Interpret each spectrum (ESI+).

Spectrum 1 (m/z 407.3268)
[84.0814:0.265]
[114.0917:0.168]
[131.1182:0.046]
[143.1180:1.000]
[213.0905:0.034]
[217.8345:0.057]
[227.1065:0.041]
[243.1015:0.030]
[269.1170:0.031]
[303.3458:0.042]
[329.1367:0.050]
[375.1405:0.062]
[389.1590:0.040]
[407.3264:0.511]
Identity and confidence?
Best ion formula, uncertain: C24H43N2O3+. Estimated probability 0.82. Elutes at 531 s.
Assigned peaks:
407.3264 = C24H43N2O3+ (precursor)
143.1180 = C7H15N2O+
131.1182 = C6H15N2O+
114.0917 = C6H12NO+
84.0814 = C5H10N+

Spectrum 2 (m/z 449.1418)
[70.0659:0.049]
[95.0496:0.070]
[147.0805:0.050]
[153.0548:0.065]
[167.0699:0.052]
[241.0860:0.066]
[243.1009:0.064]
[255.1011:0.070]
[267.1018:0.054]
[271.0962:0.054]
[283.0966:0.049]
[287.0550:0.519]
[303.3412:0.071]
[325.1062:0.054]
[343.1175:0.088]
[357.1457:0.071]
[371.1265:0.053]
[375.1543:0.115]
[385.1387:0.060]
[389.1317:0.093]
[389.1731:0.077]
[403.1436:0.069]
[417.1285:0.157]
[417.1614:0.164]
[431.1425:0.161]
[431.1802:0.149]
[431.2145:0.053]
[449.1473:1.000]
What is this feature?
By mass alone: 153.0548 C8H9O3+, 147.0805 C10H11O+, 95.0496 C6H7O+. Formula: undetermined. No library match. Elutes at 395 s.

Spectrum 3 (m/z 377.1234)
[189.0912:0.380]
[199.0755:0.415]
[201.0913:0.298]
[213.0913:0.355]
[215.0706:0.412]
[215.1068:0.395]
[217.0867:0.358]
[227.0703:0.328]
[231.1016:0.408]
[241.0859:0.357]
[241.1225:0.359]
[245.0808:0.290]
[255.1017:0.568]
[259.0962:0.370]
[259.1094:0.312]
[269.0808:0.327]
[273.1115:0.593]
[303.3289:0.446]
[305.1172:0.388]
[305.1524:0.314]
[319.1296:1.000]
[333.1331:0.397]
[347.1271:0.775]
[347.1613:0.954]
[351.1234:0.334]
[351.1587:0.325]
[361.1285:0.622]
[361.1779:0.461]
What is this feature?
Mass differences fit C5H8O4 to 245.0808, C6H10O5 to 215.0706, C6H8O6 to 201.0913. Formula: undetermined. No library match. Elutes at 414 s.

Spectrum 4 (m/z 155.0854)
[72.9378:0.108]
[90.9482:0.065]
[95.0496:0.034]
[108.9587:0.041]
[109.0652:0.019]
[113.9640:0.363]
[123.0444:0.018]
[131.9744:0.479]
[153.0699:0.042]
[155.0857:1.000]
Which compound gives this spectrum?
Best ion formula, uncertain: C12H11+. Another ion of the same compound would help confirm this. Elutes at 454 s.

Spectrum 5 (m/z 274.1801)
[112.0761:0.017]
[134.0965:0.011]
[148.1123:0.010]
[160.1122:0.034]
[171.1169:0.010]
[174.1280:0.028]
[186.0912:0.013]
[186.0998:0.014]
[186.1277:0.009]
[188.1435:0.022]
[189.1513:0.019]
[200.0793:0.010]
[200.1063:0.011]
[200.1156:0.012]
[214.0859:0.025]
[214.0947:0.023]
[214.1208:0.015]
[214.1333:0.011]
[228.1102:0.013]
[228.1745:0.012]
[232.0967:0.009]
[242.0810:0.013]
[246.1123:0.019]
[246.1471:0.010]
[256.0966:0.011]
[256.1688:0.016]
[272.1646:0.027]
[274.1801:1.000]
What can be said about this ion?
The ion is C17H24NO2+. Elutes at 460 s.

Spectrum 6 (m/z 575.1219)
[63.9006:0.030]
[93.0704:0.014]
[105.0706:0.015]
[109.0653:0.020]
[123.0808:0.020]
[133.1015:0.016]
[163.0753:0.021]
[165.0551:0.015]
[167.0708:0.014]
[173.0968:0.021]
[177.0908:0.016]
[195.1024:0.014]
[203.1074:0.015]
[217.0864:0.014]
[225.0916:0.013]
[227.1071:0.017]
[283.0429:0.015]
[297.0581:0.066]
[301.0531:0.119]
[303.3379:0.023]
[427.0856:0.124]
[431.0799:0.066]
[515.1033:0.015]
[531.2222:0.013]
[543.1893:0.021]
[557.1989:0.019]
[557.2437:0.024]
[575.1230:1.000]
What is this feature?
Ranked ion formulas (unconfirmed): C21H28NaO17+ 0.52; C27H27O12S+ 0.09. If right, neutral C21H28O17, [M+Na]+. Assuming C21H28NaO17+: fragment formulas: 431.0799 C15H20NaO13+, 427.0856 C16H20NaO12+, 301.0531 C10H14NaO9+, 297.0581 C11H14NaO8+, 283.0429 C10H12NaO8+, 227.1071 C15H15O2+, 225.0916 C15H13O2+, 217.0864 C13H13O3+, 203.1074 C13H15O2+, 195.1024 C11H15O3+, 177.0908 C11H13O2+, 173.0968 C12H13O+, 167.0708 C9H11O3+, 165.0551 C9H9O3+, 163.0753 C10H11O2+, 133.1015 C10H13+, 123.0808 C8H11O+, 109.0653 C7H9O+, 105.0706 C8H9+, 93.0704 C7H9+. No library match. Elutes at 524 s.

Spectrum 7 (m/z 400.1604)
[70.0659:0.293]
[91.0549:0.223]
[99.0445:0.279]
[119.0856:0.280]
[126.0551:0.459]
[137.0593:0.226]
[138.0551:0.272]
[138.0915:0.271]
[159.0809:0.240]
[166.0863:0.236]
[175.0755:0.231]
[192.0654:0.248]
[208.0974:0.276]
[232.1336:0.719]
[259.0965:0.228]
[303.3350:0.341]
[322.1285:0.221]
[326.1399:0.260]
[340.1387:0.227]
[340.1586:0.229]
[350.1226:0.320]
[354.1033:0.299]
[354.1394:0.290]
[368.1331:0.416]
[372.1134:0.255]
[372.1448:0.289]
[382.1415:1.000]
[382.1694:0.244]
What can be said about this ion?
By mass alone: 138.0915 C8H12NO+, 138.0551 C7H8NO2+, 126.0551 C6H8NO2+, 119.0856 C9H11+, 99.0445 C5H7O2+. Formula: undetermined. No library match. Elutes at 405 s.

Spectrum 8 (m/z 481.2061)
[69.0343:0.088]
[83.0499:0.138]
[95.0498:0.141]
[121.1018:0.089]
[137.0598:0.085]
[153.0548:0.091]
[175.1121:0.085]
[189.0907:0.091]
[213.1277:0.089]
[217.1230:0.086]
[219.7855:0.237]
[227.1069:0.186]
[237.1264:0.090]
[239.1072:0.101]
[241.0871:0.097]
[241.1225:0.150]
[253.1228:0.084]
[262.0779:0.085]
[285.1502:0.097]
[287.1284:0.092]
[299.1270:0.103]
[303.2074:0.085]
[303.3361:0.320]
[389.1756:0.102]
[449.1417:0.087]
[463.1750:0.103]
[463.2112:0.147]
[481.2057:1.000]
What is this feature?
Best ion formula, uncertain: C24H33O10+. Another ion of the same compound would help confirm this. Estimated probability 0.66. Elutes at 519 s.
Assigned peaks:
481.2057 = C24H33O10+ (precursor)
287.1284 = C17H19O4+ (loss of C7H14O6)
285.1502 = C18H21O3+ (loss of C6H12O7)
253.1228 = C17H17O2+
241.1225 = C16H17O2+
241.0871 = C15H13O3+
239.1072 = C16H15O2+
227.1069 = C15H15O2+
217.1230 = C14H17O2+
213.1277 = C15H17O+
189.0907 = C12H13O2+
175.1121 = C12H15O+
153.0548 = C8H9O3+
137.0598 = C8H9O2+
121.1018 = C9H13+
95.0498 = C6H7O+
83.0499 = C5H7O+
69.0343 = C4H5O+

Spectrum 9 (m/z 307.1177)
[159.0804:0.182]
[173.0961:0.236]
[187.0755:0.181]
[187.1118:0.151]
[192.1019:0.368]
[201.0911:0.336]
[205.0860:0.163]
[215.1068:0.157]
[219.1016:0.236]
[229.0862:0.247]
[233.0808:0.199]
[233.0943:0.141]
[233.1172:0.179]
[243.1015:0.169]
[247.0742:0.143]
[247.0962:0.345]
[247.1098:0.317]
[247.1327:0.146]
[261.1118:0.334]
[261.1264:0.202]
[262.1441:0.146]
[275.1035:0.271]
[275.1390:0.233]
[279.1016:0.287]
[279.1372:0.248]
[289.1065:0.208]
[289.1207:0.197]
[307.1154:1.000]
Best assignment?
The ion is C16H19O6+. Estimated probability 0.99. Elutes at 407 s.
Assigned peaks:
307.1154 = C16H19O6+ (precursor)
261.1118 = C15H17O4+ (loss of CH2O2)
247.0962 = C14H15O4+ (loss of C2H4O2)
243.1015 = C15H15O3+ (loss of CH2O2 + H2O)
233.1172 = C14H17O3+ (loss of C2H2O3)
233.0808 = C13H13O4+ (loss of C3H6O2)
229.0862 = C14H13O3+ (loss of C2H6O3)
219.1016 = C13H15O3+ (loss of C3H4O3)
215.1068 = C14H15O2+ (loss of C2H4O4)
205.0860 = C12H13O3+ (loss of C4H6O3)
201.0911 = C13H13O2+ (loss of C3H6O4)
187.1118 = C13H15O+ (loss of C3H4O5)
187.0755 = C12H11O2+ (loss of C4H8O4)
173.0961 = C12H13O+ (loss of C4H6O5)
159.0804 = C11H11O+ (loss of C5H8O5)

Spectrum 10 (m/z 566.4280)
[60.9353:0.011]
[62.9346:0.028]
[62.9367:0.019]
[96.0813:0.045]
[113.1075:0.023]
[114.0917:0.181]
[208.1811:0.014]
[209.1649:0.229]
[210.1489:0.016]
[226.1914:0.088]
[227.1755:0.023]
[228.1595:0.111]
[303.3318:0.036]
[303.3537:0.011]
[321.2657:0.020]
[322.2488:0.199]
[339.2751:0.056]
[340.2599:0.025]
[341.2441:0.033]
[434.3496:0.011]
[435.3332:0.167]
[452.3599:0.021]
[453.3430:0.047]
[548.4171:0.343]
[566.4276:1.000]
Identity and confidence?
[M+H]+ of C30H55N5O5; best candidate, uncertain: O=C1CCCCCNC(=O)CCCCCNC(=O)CCCCCNC(=O)CCCCCNC(=O)CCCCCN1. Estimated probability 0.58. Elutes at 394 s.
Assigned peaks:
566.4276 = C30H56N5O5+ (precursor)
548.4171 = C30H54N5O4+ (loss of H2O)
452.3599 = C24H46N5O3+ (loss of C6H10O2)
435.3332 = C24H43N4O3+ (loss of C6H13NO2)
341.2441 = C18H33N2O4+
340.2599 = C18H34N3O3+
322.2488 = C18H32N3O2+
321.2657 = C18H33N4O+
228.1595 = C12H22NO3+
227.1755 = C12H23N2O2+
226.1914 = C12H24N3O+
210.1489 = C12H20NO2+
209.1649 = C12H21N2O+
208.1811 = C12H22N3+
114.0917 = C6H12NO+
113.1075 = C6H13N2+
96.0813 = C6H10N+
Chance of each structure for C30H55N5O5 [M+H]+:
O=C1CCCCCNC(=O)CCCCCNC(=O)CCCCCNC(=O)CCCCCNC(=O)CCCCCN1 0.58
none of these 0.42

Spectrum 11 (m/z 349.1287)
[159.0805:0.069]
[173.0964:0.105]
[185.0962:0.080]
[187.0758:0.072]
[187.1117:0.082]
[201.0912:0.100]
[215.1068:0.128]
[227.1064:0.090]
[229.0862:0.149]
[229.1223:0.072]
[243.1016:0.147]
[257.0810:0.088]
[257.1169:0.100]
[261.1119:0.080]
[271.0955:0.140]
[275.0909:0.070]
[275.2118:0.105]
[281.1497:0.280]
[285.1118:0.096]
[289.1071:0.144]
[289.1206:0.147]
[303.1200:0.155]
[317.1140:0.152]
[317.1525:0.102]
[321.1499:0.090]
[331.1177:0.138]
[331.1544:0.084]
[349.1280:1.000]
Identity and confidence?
Mass differences fit C2H4O2 to 289.1071, C6H10O5 to 187.0758, C6H8O6 to 173.0964. By mass alone: 159.0805 C11H11O+. Formula: undetermined. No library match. Elutes at 424 s.

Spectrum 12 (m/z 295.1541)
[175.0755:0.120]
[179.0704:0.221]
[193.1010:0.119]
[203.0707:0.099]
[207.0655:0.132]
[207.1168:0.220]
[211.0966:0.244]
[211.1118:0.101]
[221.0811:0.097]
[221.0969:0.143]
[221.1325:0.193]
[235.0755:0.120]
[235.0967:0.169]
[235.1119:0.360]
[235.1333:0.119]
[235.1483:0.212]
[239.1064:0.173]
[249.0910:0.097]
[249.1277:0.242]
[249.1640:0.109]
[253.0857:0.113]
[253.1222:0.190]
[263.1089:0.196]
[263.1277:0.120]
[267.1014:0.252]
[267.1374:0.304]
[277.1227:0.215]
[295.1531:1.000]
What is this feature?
The ion is C16H23O5+. Another ion of the same compound would help confirm this. Elutes at 527 s.

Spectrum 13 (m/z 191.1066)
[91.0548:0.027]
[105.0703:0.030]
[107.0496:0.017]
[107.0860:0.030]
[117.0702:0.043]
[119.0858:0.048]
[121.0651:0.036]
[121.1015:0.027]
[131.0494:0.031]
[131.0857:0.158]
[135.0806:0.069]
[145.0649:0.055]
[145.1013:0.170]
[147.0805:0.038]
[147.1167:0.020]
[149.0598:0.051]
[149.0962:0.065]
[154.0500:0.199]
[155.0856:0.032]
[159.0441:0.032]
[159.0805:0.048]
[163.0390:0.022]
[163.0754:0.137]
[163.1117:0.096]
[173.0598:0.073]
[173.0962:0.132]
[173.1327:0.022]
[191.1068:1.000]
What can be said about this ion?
The ion is C12H15O2+. Estimated probability 1.00. Elutes at 454 s.
Assigned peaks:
191.1068 = C12H15O2+ (precursor)
173.0962 = C12H13O+ (loss of H2O)
163.1117 = C11H15O+ (loss of CO)
163.0754 = C10H11O2+ (loss of C2H4)
159.0805 = C11H11O+ (loss of CH4O)
155.0856 = C12H11+ (loss of 2 H2O)
149.0962 = C10H13O+ (loss of C2H2O)
149.0598 = C9H9O2+ (loss of C3H6)
147.1167 = C11H15+ (loss of CO2)
147.0805 = C10H11O+ (loss of C2H4O)
145.1013 = C11H13+ (loss of CH2O2)
145.0649 = C10H9O+ (loss of C2H6O)
135.0806 = C9H11O+ (loss of C3H4O)
131.0857 = C10H11+ (loss of C2H4O2)
131.0494 = C9H7O+ (loss of C3H8O)
121.1015 = C9H13+ (loss of C3H2O2)
121.0651 = C8H9O+ (loss of C4H6O)
119.0858 = C9H11+ (loss of C3H4O2)
117.0702 = C9H9+ (loss of C3H6O2)
107.0860 = C8H11+ (loss of C4H4O2)
107.0496 = C7H7O+ (loss of C5H8O)
105.0703 = C8H9+ (loss of C4H6O2)
91.0548 = C7H7+ (loss of C5H8O2)

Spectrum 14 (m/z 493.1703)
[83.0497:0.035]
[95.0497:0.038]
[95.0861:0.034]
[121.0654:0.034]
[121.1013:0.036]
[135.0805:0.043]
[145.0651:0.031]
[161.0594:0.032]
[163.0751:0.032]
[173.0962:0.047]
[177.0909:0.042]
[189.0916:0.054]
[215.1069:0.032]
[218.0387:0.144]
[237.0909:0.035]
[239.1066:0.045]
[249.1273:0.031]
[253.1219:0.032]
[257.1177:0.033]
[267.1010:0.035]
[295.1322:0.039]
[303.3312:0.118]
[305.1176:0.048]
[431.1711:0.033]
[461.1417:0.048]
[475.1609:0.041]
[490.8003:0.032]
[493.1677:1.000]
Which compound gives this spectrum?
Mass differences fit H2O to 475.1609. By mass alone: 135.0805 C9H11O+, 121.1013 C9H13+, 121.0654 C8H9O+, 95.0861 C7H11+, 95.0497 C6H7O+, 83.0497 C5H7O+. Formula: undetermined. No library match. Elutes at 509 s.

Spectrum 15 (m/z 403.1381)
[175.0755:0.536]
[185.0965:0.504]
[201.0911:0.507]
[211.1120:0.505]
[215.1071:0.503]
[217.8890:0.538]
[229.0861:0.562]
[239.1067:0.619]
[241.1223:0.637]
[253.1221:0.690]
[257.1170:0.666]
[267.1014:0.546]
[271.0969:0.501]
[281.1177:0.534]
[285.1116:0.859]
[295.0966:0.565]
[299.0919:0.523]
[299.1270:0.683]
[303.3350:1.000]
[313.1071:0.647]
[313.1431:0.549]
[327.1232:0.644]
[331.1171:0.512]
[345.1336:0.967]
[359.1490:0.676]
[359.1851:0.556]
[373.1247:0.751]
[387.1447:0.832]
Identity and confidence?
Best ion formula, uncertain: C21H23O8+. May be an in-source fragment. Estimated probability 0.51. Elutes at 489 s.
Assigned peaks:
359.1490 = C20H23O6+ (loss of CO2)
345.1336 = C19H21O6+ (loss of C2H2O2)
327.1232 = C19H19O5+ (loss of C2H4O3)
313.1071 = C18H17O5+ (loss of C3H6O3)
299.0919 = C17H15O5+ (loss of C4H8O3)
295.0966 = C18H15O4+ (loss of C3H8O4)
281.1177 = C18H17O3+ (loss of C3H6O5)
271.0969 = C16H15O4+ (loss of C5H8O4)
267.1014 = C17H15O3+ (loss of C4H8O5)
257.1170 = C16H17O3+ (loss of C5H6O5)
253.1221 = C17H17O2+ (loss of C4H6O6)
241.1223 = C16H17O2+ (loss of C5H6O6)
239.1067 = C16H15O2+ (loss of C5H8O6)
229.0861 = C14H13O3+ (loss of C7H10O5)
215.1071 = C14H15O2+ (loss of C7H8O6)
211.1120 = C15H15O+ (loss of C6H8O7)
201.0911 = C13H13O2+
185.0965 = C13H13O+
175.0755 = C11H11O2+

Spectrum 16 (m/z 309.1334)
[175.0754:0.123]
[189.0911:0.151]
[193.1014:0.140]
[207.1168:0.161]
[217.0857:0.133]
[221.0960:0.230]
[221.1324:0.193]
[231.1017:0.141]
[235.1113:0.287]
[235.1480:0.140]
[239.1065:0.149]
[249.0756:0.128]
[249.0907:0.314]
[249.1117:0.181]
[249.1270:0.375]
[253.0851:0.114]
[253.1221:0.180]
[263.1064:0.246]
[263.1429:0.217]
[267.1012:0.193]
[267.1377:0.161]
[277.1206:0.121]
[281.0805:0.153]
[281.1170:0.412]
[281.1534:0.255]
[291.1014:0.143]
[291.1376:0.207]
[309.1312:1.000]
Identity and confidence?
The ion is C16H21O6+. Another ion of the same compound would help confirm this. Elutes at 466 s.

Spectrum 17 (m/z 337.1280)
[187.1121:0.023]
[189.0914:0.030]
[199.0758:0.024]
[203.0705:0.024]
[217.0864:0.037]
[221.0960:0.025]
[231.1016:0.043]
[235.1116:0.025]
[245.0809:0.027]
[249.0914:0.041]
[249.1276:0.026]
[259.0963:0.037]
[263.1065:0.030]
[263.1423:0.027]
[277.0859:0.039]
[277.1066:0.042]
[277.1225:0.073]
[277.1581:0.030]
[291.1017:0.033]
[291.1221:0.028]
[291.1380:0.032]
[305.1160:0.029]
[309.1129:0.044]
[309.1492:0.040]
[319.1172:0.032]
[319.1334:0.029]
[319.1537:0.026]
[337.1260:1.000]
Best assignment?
Mass differences fit H2O to 319.1172, CH2O2 to 291.1221, C2H4O2 to 277.1066. Formula: undetermined. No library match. Elutes at 459 s.

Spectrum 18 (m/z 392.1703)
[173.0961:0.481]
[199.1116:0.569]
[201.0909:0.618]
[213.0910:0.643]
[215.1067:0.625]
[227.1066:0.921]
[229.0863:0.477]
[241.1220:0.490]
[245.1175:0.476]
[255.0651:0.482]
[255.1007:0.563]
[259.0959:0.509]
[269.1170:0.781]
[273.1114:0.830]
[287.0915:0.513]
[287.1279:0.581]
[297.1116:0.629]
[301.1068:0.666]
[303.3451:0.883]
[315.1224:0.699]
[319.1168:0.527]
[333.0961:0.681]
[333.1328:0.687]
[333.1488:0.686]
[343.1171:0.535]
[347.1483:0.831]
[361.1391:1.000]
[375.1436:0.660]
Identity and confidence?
Best ion formula, uncertain: C20H26NO7+. Estimated probability 0.89. Elutes at 455 s.
Assigned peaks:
301.1068 = C17H17O5+ (loss of C3H9NO2)
287.1279 = C17H19O4+ (loss of C3H7NO3)
287.0915 = C16H15O5+ (loss of C4H11NO2)
269.1170 = C17H17O3+ (loss of C3H9NO4)
245.1175 = C15H17O3+ (loss of C5H9NO4)
241.1220 = C16H17O2+ (loss of C4H9NO5)
229.0863 = C14H13O3+ (loss of C6H13NO4)
227.1066 = C15H15O2+ (loss of C5H11NO5)
215.1067 = C14H15O2+ (loss of C6H11NO5)
213.0910 = C14H13O2+ (loss of C6H13NO5)
201.0909 = C13H13O2+ (loss of C7H13NO5)
199.1116 = C14H15O+ (loss of C6H11NO6)
173.0961 = C12H13O+

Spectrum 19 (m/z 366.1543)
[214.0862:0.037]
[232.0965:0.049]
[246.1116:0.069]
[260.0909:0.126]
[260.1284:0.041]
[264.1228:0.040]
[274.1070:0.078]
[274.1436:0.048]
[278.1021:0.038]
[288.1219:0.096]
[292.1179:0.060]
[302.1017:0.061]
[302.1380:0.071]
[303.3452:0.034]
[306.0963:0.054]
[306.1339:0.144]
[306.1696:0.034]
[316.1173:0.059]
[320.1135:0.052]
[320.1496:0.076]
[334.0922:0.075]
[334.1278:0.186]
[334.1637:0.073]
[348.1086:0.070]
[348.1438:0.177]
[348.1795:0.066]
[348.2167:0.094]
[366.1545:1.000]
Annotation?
Best ion formula, uncertain: C18H24NO7+. Elutes at 408 s.

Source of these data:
Listed for the study as a whole: Synechococcus, environmental samples
Mass spectrometer: Orbitrap QExactive HF
Preparation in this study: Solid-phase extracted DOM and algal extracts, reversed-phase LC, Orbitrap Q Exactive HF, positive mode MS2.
Material: mixture of algal extract and marine DOM
Study: DOM Interlab-LCMS 2021 - lab15
